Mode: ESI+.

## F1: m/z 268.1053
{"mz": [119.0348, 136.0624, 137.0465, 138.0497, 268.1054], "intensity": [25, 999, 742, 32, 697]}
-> Likely Adenosine, Nc1ncnc2c1ncn2C1OC(CO)C(O)C1O (C10H13N5O4, [M+H]+). Likely class: Purine nucleosides. Elutes at 34 s.
Ranked candidates for C10H13N5O4 [M+H]+: Adenosine, Nc1ncnc2c1ncn2C1OC(CO)C(O)C1O 0.82; something else 0.18
Peak formulas, by exact mass: m/z 136.0624 C5H6N5+ protonated adenine; m/z 137.0465 C5H5N4O+; m/z 268.1054 precursor

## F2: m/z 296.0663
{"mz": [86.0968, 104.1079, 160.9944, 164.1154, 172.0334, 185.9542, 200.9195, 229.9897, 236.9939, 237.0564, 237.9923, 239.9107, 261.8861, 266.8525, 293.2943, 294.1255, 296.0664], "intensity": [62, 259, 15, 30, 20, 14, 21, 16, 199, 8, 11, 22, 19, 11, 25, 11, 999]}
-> Likely Glycero-3-phosphocholine, C[N+](C)(C)CCOP(=O)([O-])OCC(O)CO (C8H20NO6P, [M+K]+). Likely class: Glycerophospholipids. A better scan would help confirm this. Elutes at 15 s.
Ranked candidates for C8H20NO6P [M+K]+: Glycero-3-phosphocholine, C[N+](C)(C)CCOP(=O)([O-])OCC(O)CO 0.89; something else 0.11
Peak formulas, by exact mass: m/z 86.0968 C5H12N+; m/z 104.1079 C5H14NO+ choline; m/z 236.9939 C5H11KO6P+ (piece *CCOP(=O)([O-])OCC(O)CO); m/z 296.0664 precursor

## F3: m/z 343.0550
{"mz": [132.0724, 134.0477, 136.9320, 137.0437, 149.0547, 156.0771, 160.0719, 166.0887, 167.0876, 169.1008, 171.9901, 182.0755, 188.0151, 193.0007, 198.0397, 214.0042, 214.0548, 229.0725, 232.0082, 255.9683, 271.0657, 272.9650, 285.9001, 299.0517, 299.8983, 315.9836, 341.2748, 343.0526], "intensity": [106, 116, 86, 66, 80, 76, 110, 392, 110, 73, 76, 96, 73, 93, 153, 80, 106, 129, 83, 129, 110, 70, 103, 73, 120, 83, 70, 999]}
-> Ion formula probably C11H16KN2O8+. This ion alone may not settle the call. Elutes at 25 s.

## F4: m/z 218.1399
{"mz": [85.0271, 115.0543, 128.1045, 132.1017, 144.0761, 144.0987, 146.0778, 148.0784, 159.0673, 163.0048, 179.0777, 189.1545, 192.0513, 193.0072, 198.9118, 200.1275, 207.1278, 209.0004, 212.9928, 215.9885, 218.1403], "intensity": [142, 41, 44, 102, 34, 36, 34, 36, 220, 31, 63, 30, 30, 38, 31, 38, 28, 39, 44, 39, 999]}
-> Ion formula C10H20NO4+; adduct and structure open. Elutes at 38 s.

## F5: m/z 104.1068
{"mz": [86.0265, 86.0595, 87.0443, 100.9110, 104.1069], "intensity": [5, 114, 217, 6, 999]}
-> Ion formula probably C5H14NO+. May be an in-source fragment. Elutes at 18 s.

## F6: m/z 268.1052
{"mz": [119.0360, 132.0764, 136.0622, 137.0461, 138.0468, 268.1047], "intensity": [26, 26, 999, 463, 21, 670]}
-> Likely Adenosine, Nc1ncnc2c1ncn2C1OC(CO)C(O)C1O (C10H13N5O4, [M+H]+). Likely class: Purine nucleosides. Elutes at 21 s.
Ranked candidates for C10H13N5O4 [M+H]+: Adenosine, Nc1ncnc2c1ncn2C1OC(CO)C(O)C1O 0.83; something else 0.17
Peak formulas, by exact mass: m/z 136.0622 C5H6N5+ protonated adenine; m/z 137.0461 C5H5N4O+; m/z 268.1047 precursor

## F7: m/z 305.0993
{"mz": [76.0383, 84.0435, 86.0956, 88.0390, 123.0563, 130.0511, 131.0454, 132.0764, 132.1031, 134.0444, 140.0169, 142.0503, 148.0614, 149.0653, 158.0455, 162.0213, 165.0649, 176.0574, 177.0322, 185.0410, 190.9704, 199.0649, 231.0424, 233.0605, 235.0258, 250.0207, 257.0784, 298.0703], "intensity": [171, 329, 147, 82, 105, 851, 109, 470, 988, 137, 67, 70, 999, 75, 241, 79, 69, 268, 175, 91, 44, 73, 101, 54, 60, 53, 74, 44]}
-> [M+H]+ of C11H16N2O8; probably spaglumic acid, CC(=O)NC(CC(=O)O)C(=O)NC(CCC(=O)O)C(=O)O or a near isomer. Elutes at 25 s.
Ranked candidates for C11H16N2O8 [M+H]+: spaglumic acid, CC(=O)NC(CC(=O)O)C(=O)NC(CCC(=O)O)C(=O)O 0.22; CC(=O)NC(CC(=O)NC(CCC(=O)O)C(=O)O)C(=O)O 0.13; CC(=O)OC(=O)C(N)CCC(=O)OC(=O)C(N)CC(=O)O 0.04; something else 0.61
Peak formulas, by exact mass: m/z 86.0956 C5H12N+; m/z 88.0390 C3H6NO2+; m/z 123.0563 C6H7N2O+; m/z 131.0454 C4H7N2O3+; m/z 132.1031 C6H14NO2+; m/z 134.0444 C4H8NO4+; m/z 142.0503 C6H8NO3+; m/z 148.0614 C5H10NO4+; m/z 158.0455 C6H8NO4+; m/z 176.0574 C9H8N2O2+•; m/z 185.0410 C3H9N2O7+; m/z 257.0784 C10H13N2O6+ (CH4O2 lost)

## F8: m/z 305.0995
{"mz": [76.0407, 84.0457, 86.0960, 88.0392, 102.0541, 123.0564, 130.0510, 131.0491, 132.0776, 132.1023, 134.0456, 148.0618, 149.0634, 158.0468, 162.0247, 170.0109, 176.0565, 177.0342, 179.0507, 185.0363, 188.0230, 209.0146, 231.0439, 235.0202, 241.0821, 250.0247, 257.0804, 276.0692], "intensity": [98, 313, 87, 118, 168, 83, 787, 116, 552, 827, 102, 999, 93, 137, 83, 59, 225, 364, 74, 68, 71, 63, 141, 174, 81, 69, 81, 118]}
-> Ion formula C11H17N2O8+; adduct and structure open. Elutes at 25 s.
Peak formulas, by exact mass: m/z 86.0960 C5H12N+; m/z 88.0392 C3H6NO2+; m/z 123.0564 C6H7N2O+; m/z 130.0510 C5H8NO3+; m/z 131.0491 C9H7O+; m/z 132.1023 C6H14NO2+; m/z 134.0456 C4H8NO4+; m/z 158.0468 C9H6N2O+•; m/z 176.0565 C6H10NO5+; m/z 235.0202 C6H7N2O8+ (C5H10 lost); m/z 241.0821 C10H13N2O5+ (CH2O2 + H2O lost)

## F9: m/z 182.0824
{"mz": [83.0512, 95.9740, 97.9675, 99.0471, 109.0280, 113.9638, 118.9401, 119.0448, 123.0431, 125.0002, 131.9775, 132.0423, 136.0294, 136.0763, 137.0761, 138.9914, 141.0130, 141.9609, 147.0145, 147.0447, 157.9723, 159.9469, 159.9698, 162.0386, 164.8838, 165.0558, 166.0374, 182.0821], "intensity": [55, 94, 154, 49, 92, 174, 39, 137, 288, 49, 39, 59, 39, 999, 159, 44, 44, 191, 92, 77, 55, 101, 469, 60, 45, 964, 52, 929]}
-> Likely Tyrosine, NC(Cc1ccc(O)cc1)C(=O)O (C9H11NO3, [M+H]+). Likely class: Carboxylic acids and derivatives. A better scan would help confirm this. Elutes at 26 s.
Ranked candidates for C9H11NO3 [M+H]+: Tyrosine, NC(Cc1ccc(O)cc1)C(=O)O 0.87; something else 0.13
Peak formulas, by exact mass: m/z 109.0280 C6H5O2+ (C3H7NO lost); m/z 136.0763 C8H10NO+ tyrosine immonium; m/z 147.0447 C9H7O2+ (H2O + NH3 lost); m/z 165.0558 C9H9O3+ (NH3 lost); m/z 182.0821 precursor

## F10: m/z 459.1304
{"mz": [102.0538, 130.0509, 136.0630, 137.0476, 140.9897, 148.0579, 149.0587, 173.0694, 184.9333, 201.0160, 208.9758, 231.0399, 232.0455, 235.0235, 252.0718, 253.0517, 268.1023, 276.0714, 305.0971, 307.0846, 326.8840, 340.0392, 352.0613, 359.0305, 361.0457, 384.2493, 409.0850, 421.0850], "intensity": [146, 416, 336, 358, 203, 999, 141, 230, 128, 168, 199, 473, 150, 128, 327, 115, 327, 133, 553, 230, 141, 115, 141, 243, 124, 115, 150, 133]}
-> Fragments with one fitting formula: 130.0509 C5H8NO3+. Elutes at 34 s.

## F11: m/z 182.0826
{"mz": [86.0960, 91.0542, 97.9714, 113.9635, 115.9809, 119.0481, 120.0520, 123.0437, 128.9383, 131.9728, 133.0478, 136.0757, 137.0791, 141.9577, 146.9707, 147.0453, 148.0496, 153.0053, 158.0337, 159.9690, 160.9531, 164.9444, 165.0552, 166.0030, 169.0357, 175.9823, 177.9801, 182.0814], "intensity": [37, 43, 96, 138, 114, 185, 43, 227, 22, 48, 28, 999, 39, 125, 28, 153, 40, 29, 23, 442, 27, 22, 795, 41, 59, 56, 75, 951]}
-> Mass differences fit NH3 to 165.0552, H2O + NH3 to 147.0453. Elutes at 29 s.

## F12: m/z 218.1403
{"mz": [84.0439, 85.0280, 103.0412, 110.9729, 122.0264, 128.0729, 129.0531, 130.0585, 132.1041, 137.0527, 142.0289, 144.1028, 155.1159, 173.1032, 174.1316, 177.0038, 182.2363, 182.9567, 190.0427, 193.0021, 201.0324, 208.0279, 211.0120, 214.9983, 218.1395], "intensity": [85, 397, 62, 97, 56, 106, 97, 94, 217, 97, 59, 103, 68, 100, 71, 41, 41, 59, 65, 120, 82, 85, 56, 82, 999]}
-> Ion formula C10H20NO4+; adduct and structure open. A better scan would help confirm this. Elutes at 36 s.

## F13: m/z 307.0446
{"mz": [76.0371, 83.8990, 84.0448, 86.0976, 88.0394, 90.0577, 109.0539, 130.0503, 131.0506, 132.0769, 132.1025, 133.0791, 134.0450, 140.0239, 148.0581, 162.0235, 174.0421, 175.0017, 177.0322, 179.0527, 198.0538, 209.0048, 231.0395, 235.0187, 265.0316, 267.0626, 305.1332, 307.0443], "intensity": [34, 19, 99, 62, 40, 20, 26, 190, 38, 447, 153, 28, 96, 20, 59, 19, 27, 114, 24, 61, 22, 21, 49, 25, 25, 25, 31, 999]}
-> Mass differences fit C5H8O4 to 175.0017. Fragments with one fitting formula: 130.0503 C5H8NO3+, 88.0394 C3H6NO2+, 84.0448 C4H6NO+. Often a marker: 84.0448 (glutamate or glutamine fragment); isomers are possible. Elutes at 19 s.

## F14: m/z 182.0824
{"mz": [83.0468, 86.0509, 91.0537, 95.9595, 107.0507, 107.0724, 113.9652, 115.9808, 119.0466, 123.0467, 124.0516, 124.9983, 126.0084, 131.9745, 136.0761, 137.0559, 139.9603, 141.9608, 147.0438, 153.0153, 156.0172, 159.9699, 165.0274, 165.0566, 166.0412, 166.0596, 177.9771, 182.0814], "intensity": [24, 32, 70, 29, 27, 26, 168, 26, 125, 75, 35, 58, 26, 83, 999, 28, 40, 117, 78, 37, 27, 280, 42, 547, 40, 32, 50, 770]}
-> Ion formula C9H12NO3+; adduct and structure open. A better scan would help confirm this. Elutes at 28 s.

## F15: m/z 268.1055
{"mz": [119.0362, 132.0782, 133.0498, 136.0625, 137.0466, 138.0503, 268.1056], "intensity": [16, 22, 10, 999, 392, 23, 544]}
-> Likely Adenosine, Nc1ncnc2c1ncn2C1OC(CO)C(O)C1O (C10H13N5O4, [M+H]+). Likely class: Purine nucleosides. Elutes at 20 s.
Ranked candidates for C10H13N5O4 [M+H]+: Adenosine, Nc1ncnc2c1ncn2C1OC(CO)C(O)C1O 0.83; something else 0.17
Peak formulas, by exact mass: m/z 136.0625 C5H6N5+ protonated adenine; m/z 137.0466 C5H5N4O+; m/z 268.1056 precursor

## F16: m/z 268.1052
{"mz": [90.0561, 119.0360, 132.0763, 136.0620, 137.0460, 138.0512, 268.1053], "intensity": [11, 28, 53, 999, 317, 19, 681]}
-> Likely Adenosine, Nc1ncnc2c1ncn2C1OC(CO)C(O)C1O (C10H13N5O4, [M+H]+). Likely class: Purine nucleosides. Elutes at 19 s.
Ranked candidates for C10H13N5O4 [M+H]+: Adenosine, Nc1ncnc2c1ncn2C1OC(CO)C(O)C1O 0.84; something else 0.16
Peak formulas, by exact mass: m/z 132.0763 C4H10N3O2+; m/z 136.0620 C5H6N5+ protonated adenine; m/z 137.0460 C5H5N4O+; m/z 268.1053 precursor

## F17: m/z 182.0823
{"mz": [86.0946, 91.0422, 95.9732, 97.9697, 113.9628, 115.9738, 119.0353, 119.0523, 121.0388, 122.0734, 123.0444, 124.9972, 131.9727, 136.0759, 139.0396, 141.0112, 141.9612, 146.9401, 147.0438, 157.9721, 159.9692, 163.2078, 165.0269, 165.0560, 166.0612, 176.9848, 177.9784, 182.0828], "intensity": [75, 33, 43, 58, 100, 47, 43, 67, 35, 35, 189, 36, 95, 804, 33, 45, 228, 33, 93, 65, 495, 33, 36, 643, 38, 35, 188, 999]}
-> C9H11NO3, seen as [M+H]+; assigned to Tyrosine, NC(Cc1ccc(O)cc1)C(=O)O. Elutes at 26 s.

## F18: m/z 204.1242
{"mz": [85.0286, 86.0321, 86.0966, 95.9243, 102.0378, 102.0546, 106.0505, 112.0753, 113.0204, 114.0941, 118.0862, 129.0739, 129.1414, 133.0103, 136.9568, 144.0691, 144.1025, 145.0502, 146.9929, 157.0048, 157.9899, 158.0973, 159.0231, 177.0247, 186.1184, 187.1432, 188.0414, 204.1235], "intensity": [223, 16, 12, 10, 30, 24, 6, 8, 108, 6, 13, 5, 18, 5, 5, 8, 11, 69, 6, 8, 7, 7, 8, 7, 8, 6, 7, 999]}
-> Ion formula C9H18NO4+; adduct and structure open. A better scan would help confirm this. Elutes at 21 s.
Ranked candidates for C9H18NO4 [M+H]+: Acetylcarnitine, CC(=O)OC(CC(=O)O)C[N+](C)(C)C 0.30; something else 0.70
Peak formulas, by exact mass: m/z 85.0286 C4H5O2+; m/z 86.0966 C5H12N+; m/z 102.0546 C4H8NO2+; m/z 118.0862 C5H12NO2+ (C4H6O2 lost); m/z 144.1025 C7H14NO2+ (C2H4O2 lost); m/z 145.0502 C6H9O4+ (C3H9N lost); m/z 204.1235 precursor

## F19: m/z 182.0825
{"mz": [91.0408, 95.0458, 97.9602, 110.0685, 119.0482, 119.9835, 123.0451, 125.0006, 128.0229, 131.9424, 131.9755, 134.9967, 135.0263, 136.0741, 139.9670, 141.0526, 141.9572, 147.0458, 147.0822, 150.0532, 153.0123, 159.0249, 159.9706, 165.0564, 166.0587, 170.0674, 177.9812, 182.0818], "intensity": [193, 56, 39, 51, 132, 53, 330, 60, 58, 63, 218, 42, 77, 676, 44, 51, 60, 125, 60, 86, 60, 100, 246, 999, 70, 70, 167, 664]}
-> Ion formula C9H12NO3+; adduct and structure open. A better scan would help confirm this. Elutes at 24 s.

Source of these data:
Sample origin: Mus musculus
MS platform: maXis
Preparation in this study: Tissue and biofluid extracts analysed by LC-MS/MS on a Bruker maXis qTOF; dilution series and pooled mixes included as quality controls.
Sample: treatment: saline, no Streptococcus; material: brain
Project: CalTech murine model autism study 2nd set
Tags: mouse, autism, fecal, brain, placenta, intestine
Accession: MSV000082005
